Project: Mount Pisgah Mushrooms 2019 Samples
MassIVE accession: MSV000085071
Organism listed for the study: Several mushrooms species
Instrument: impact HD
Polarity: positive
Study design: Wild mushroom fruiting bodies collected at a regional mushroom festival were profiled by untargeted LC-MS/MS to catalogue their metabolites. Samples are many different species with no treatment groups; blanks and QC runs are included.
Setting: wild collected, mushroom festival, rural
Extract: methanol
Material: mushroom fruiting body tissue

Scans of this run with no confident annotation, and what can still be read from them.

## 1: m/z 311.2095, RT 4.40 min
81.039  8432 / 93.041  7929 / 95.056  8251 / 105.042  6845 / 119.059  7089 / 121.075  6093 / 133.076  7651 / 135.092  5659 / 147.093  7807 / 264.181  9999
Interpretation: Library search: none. No formula scored well. Low-mass fragments fit 135.092 C8H11N2+, 121.075 C7H9N2+.

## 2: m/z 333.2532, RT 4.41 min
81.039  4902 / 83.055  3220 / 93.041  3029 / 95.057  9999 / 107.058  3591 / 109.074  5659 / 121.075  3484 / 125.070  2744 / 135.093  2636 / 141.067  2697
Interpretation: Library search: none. No formula scored well. Low-mass fragments fit 121.075 C7H9N2+.

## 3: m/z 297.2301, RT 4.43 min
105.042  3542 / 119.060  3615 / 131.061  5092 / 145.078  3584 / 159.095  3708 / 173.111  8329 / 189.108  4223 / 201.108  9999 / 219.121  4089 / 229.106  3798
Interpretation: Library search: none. No formula scored well. Low-mass fragments fit 119.060 C7H7N2+.

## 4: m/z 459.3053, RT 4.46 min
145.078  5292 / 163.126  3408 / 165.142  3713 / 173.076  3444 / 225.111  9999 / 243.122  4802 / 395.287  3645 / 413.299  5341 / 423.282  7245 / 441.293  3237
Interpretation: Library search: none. No formula scored well. Mass differences fit H2O to 441.293, 2 H2O to 423.282, CH2O2 to 413.299, CH2O2 + H2O to 395.287.

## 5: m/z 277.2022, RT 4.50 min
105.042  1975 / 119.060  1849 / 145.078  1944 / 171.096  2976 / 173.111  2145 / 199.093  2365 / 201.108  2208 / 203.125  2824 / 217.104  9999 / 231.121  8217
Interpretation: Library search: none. No formula scored well. Low-mass fragments fit 119.060 C7H7N2+.

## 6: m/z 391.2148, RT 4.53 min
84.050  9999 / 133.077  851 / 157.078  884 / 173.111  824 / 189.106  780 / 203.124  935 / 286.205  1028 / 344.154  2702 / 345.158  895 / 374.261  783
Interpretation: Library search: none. No formula scored well.

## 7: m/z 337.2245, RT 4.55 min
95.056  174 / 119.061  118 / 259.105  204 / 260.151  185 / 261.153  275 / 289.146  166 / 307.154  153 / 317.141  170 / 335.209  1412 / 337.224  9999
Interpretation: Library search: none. No formula scored well. Low-mass fragments fit 119.061 C7H7N2+.

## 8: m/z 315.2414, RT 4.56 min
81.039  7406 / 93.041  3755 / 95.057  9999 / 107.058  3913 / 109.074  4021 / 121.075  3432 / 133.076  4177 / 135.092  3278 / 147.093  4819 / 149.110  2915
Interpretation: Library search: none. No formula scored well. Low-mass fragments fit 135.092 C8H11N2+.

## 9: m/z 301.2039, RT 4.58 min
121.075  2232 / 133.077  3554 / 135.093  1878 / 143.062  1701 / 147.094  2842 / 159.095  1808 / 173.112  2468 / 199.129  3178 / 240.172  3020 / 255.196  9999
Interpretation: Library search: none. No formula scored well.

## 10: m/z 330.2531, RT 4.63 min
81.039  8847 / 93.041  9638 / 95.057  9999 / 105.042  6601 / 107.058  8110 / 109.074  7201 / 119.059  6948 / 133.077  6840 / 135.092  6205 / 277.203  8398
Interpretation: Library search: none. No formula scored well. Low-mass fragments fit 135.092 C8H11N2+.

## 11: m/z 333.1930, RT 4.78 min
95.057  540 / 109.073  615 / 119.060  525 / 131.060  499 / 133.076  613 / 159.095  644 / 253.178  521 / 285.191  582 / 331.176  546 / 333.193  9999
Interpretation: Best ion formula, uncertain: C17H25N4O3+. A better scan would help confirm this.

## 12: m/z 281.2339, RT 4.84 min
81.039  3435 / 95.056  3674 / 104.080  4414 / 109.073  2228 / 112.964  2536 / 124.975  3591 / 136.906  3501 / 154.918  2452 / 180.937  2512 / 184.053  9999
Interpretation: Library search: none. No formula scored well.

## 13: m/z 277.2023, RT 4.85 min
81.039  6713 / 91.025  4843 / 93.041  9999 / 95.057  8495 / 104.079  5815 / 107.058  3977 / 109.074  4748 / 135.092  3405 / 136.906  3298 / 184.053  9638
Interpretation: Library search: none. No formula scored well.

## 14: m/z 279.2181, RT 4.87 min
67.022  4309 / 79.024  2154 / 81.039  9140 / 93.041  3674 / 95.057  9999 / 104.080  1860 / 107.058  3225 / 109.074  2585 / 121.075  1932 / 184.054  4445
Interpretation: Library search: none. No formula scored well.

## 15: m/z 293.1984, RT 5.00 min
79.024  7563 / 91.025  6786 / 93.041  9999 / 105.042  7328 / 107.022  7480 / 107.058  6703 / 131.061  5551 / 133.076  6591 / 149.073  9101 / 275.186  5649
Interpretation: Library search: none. No formula scored well. Mass differences fit H2O to 275.186.
